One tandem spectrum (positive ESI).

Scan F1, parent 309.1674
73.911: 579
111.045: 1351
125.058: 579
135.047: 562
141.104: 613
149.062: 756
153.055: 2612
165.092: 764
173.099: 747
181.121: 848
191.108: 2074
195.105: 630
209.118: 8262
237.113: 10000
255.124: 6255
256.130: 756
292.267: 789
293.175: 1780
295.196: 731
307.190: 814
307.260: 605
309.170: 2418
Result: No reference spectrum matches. Tentative formulas, best first: C17H25O5+, score 0.16. tR 6.3 min.

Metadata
Species: Tunicata
Acquired on: Bruker Maxis qTOF
Preparation in this study: Tunicate extracts analysed on a Bruker Maxis qTOF mass spectrometer.
Setting: South Africa marine collection
Method: Bruker Maxis qTOF
Material: tunicate extract
Title: South African Tunicate Collection
Repository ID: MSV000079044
